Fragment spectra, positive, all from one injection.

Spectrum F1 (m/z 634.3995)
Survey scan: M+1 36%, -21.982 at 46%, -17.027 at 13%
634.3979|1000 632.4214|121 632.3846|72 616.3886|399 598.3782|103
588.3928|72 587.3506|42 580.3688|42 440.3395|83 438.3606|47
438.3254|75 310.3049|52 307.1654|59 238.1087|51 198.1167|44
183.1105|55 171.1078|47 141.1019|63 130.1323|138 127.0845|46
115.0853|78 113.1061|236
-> Mass differences fit CH2O2 to 588.3928. Low-mass fragments fit 130.1323 C6H16N3+, 115.0853 C5H11N2O+, 113.1061 C6H13N2+. No formula scored well. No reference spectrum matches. RT 5.7 min. CE 48.

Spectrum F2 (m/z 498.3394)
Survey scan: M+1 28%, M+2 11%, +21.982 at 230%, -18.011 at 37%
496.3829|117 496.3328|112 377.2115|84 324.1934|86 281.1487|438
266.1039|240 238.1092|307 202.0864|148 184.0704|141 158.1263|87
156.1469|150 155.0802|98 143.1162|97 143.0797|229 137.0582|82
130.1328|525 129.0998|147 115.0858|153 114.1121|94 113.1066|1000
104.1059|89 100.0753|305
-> Low-mass fragments fit 155.0802 C7H11N2O2+, 143.1162 C7H15N2O+, 143.0797 C6H11N2O2+, 137.0582 C8H9O2+, 130.1328 C6H16N3+, 104.1059 C5H14NO+. No formula scored well. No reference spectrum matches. RT 5.8 min. CE 37.4.

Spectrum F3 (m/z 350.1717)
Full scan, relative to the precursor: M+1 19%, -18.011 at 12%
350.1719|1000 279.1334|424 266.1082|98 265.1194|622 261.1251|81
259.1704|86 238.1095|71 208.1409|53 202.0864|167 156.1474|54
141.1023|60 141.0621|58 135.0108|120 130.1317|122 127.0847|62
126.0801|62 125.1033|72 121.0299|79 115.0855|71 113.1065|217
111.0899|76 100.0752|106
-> Low-mass fragments fit 156.1474 C8H18N3+, 115.0855 C5H11N2O+, 113.1065 C6H13N2+. No formula scored well. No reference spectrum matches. RT 5.8 min. CE 26.

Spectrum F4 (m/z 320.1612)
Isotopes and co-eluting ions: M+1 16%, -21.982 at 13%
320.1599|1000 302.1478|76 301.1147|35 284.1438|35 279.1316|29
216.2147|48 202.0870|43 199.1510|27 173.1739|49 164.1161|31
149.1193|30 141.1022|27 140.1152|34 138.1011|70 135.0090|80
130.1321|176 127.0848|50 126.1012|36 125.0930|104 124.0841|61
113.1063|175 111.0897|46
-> Ranked ion formulas (unconfirmed): C13H26N3O4S+ (47% of fragment height). The first would be C13H25N3O4S as [M+H]+. Assuming C13H26N3O4S+: assigned ions: 202.0870 C9H16NO2S+, 164.1161 C9H14N3+, 138.1011 C7H12N3+, 135.0090 C4H7O3S+, 130.1321 C6H16N3+, 127.0848 C6H11N2O+, 126.1012 C6H12N3+, 113.1063 C6H13N2+, 111.0897 C6H11N2+. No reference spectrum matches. RT 5.8 min. CE 23.

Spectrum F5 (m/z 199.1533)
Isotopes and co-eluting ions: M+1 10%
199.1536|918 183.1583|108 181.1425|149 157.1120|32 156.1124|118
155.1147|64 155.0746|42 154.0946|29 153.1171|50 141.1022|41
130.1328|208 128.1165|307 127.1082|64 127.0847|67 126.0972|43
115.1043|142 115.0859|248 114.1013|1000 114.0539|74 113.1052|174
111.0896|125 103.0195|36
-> Mass differences fit H2O to 181.1425. Low-mass fragments fit 130.1328 C6H16N3+, 128.1165 C6H14N3+, 114.1013 C5H12N3+. Ranked ion formulas (unconfirmed): C9H19N4O+ (39% of fragment height). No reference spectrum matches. RT 5.8 min. CE 13.

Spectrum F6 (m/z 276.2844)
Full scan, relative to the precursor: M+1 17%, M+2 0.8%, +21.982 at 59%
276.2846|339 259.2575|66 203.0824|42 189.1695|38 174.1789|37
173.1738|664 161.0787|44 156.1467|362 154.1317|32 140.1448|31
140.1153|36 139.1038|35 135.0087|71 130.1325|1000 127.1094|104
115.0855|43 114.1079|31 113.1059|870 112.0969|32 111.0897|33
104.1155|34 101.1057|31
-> Ion formula probably C12H34N7+. RT 5.9 min. CE 20.
Annotated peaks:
  113.1059 = C6H13N2+ (loss of C6H21N5)
  130.1325 = C6H16N3+ (loss of C6H18N4)
  173.1738 = C8H21N4+ (loss of C4H13N3)
  259.2575 = C12H31N6+ (loss of NH3)
  276.2846 = C12H34N7+ (precursor)

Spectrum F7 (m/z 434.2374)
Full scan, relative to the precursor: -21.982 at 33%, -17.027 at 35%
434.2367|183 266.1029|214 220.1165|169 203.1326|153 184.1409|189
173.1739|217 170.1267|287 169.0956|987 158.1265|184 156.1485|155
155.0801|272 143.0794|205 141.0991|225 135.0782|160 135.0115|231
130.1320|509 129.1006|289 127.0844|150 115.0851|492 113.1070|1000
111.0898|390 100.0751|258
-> Low-mass fragments fit 173.1739 C8H21N4+, 170.1267 C8H16N3O+, 169.0956 C8H13N2O2+, 155.0801 C7H11N2O2+, 130.1320 C6H16N3+, 129.1006 C6H13N2O+, 115.0851 C5H11N2O+. No formula scored well. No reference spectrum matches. RT 5.9 min. CE 32.

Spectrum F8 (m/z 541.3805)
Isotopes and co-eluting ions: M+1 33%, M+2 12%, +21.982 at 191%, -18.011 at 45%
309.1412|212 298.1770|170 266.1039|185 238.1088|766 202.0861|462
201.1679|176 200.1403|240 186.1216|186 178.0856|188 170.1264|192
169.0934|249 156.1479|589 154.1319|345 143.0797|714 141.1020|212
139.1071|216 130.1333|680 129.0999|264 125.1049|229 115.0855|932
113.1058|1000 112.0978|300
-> Low-mass fragments fit 156.1479 C8H18N3+, 154.1319 C8H16N3+, 143.0797 C6H11N2O2+, 115.0855 C5H11N2O+, 113.1058 C6H13N2+. No formula scored well. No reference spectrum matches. RT 5.9 min. CE 41.

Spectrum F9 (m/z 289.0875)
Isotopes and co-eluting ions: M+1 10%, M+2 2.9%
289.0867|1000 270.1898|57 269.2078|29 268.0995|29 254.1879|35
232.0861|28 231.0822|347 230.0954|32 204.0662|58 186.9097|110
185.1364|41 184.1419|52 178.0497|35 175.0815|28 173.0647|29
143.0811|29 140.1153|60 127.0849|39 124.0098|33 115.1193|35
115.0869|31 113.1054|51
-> Low-mass fragments fit 127.0849 C6H11N2O+. No formula scored well. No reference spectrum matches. RT 5.9 min. CE 21.

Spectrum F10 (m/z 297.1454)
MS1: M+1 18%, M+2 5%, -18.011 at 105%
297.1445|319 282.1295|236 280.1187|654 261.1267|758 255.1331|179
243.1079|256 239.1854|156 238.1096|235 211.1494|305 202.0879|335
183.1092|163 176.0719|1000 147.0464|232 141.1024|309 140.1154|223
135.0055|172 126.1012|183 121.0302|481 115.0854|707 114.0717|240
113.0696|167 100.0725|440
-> Mass differences fit NH3 to 280.1187, C2H2O to 255.1331. Low-mass fragments fit 126.1012 C6H12N3+, 115.0854 C5H11N2O+, 113.0696 C5H9N2O+. No formula scored well. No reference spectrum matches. RT 5.9 min. CE 21.

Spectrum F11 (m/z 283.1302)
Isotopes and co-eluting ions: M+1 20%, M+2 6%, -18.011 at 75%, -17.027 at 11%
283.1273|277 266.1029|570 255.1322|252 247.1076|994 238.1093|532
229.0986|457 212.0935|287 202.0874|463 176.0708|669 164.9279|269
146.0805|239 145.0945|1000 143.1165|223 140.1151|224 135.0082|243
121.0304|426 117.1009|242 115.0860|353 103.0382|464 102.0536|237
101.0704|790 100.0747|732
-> Ion C10H23N2O5S+, likely [M+H]+ of C10H22N2O5S; structure open. RT 6.0 min. CE 20.
Annotated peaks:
  100.0747 = C5H10NO+ (loss of C5H13NO4S)
  101.0704 = C4H9N2O+ (loss of C6H14O4S)
  102.0536 = C4H8NO2+ (loss of C6H15NO3S)
  103.0382 = C4H7O3+ (loss of C6H16N2O2S)
  115.0860 = C5H11N2O+ (loss of C5H12O4S)
  117.1009 = C5H13N2O+ (loss of C5H10O4S)
  121.0304 = C4H9O2S+ (loss of C6H14N2O3)
  143.1165 = C7H15N2O+ (loss of C3H8O4S)
  146.0805 = C6H12NO3+ (loss of C4H11NO2S)
  202.0874 = C9H16NO2S+ (loss of CH7NO3)
  212.0935 = C7H18NO4S+ (loss of C3H5NO)
  229.0986 = C10H17N2O2S+ (loss of 3 H2O)
  247.1076 = C10H19N2O3S+ (loss of 2 H2O)
  266.1029 = C10H20NO5S+ (loss of NH3)
  283.1273 = C10H23N2O5S+ (precursor)

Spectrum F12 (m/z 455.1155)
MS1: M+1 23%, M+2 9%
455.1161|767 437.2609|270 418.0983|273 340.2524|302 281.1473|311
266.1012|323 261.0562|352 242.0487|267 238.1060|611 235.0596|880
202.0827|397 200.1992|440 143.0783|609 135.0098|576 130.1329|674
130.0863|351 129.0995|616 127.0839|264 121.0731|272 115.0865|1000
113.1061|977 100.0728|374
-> Low-mass fragments fit 130.1329 C6H16N3+, 113.1061 C6H13N2+. No formula scored well. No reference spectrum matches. RT 6.0 min. CE 34.

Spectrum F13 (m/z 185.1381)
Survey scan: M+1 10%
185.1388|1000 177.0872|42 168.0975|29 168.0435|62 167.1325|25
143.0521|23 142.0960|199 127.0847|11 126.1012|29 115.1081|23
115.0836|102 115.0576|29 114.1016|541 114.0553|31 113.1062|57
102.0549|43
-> Low-mass fragments fit 142.0960 C6H12N3O+, 126.1012 C6H12N3+, 114.1016 C5H12N3+, 113.1062 C6H13N2+. Ranked ion formulas (unconfirmed): C8H17N4O+ (38% of fragment height). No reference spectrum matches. RT 6.0 min. CE 12.

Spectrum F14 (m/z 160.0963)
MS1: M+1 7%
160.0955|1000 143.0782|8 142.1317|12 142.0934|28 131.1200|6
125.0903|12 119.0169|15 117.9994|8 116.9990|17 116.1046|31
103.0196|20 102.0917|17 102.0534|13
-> Ion formula probably C7H14NO3+. This scan alone may not settle the call. RT 6.0 min. CE 10.

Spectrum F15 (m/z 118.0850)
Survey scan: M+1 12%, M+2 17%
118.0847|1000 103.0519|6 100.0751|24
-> Ion formula probably C5H12NO2+. This scan alone may not settle the call. RT 6.0 min. CE 7.
Annotated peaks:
  100.0751 = C5H10NO+ (loss of H2O)
  118.0847 = C5H12NO2+ (precursor)

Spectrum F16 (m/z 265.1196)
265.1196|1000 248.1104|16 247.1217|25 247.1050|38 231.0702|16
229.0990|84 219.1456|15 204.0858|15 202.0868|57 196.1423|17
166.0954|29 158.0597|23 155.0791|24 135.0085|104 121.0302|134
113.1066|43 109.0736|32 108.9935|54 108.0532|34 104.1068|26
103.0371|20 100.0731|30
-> Ion formula probably C10H21N2O4S+. Another ion of the same compound would help confirm this. RT 6.0 min. CE 19.
Annotated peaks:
  103.0371 = C4H7O3+ (loss of C6H14N2OS)
  104.1068 = C5H14NO+ (loss of C5H7NO3S)
  108.9935 = C2H5O3S+ (loss of C8H16N2O)
  113.1066 = C6H13N2+ (loss of C4H8O4S)
  121.0302 = C4H9O2S+ (loss of C6H12N2O2)
  155.0791 = C7H11N2O2+ (loss of C3H10O2S)
  202.0868 = C9H16NO2S+ (loss of CH5NO2)
  229.0990 = C10H17N2O2S+ (loss of 2 H2O)
  265.1196 = C10H21N2O4S+ (precursor)

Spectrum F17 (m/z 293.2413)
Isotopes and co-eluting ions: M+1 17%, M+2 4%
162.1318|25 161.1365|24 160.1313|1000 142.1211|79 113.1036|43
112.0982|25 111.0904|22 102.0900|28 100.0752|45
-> [M+H]+ of C14H32N2O4; best candidate, uncertain: Edetol, CC(O)CN(CCN(CC(C)O)CC(C)O)CC(C)O. Likely class: Organonitrogen compounds. RT 6.1 min. CE 21.
Candidates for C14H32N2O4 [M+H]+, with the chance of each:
  Edetol, CC(O)CN(CCN(CC(C)O)CC(C)O)CC(C)O, p=52%
  none of these, p=48%
Annotated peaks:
  100.0752 = C5H10NO+ (loss of C9H23NO3)
  142.1211 = C8H16NO+ (loss of C6H17NO3)
  160.1313 = C8H18NO2+ (loss of C6H15NO2)

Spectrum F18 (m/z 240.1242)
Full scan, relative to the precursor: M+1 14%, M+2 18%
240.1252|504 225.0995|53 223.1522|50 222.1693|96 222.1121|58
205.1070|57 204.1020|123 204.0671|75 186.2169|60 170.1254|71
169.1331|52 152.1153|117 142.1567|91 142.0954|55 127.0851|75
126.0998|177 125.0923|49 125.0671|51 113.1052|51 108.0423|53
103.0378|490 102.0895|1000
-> Mass differences fit 2 H2O to 204.1020. No formula scored well. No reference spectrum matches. RT 6.1 min. CE 17.

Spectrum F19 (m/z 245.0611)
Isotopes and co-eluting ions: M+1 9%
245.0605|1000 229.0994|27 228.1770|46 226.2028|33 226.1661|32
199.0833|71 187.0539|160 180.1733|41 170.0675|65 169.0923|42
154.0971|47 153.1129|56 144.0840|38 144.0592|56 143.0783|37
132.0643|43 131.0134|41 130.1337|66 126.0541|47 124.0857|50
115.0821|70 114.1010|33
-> No formula scored well. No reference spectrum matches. RT 6.2 min. CE 17.

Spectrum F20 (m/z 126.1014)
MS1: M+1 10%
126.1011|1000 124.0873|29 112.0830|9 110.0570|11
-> Ion formula probably C6H12N3+. May be an in-source fragment. RT 6.2 min. CE 8.

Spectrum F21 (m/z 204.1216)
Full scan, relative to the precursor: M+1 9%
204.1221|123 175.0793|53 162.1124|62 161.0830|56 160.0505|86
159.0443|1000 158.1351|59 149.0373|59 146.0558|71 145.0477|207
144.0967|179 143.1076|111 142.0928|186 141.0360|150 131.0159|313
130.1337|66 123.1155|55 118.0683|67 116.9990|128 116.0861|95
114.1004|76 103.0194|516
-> Ion formula probably C9H18NO4+. Much of the strong signal is not assigned to this ion. RT 6.2 min. CE 14.

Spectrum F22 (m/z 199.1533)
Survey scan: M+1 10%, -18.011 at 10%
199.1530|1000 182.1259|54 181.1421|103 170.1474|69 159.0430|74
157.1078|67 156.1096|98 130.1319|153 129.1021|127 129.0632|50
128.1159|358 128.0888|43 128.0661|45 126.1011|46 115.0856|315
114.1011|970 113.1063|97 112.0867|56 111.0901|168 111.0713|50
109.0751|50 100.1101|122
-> Mass differences fit H2O to 181.1421. Low-mass fragments fit 115.0856 C5H11N2O+, 114.1011 C5H12N3+, 113.1063 C6H13N2+, 111.0901 C6H11N2+, 109.0751 C6H9N2+. No formula scored well. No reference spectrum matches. RT 6.2 min. CE 13.

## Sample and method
Sample origin: Homo sapiens
Mass spectrometer: Agilent 6550 QTOF
Sample metadata: clinical group: unexplained infertility; material: follicular fluid; method: HILIC positive mode; sample source: Follicular fluid; fertility status: UI
Study: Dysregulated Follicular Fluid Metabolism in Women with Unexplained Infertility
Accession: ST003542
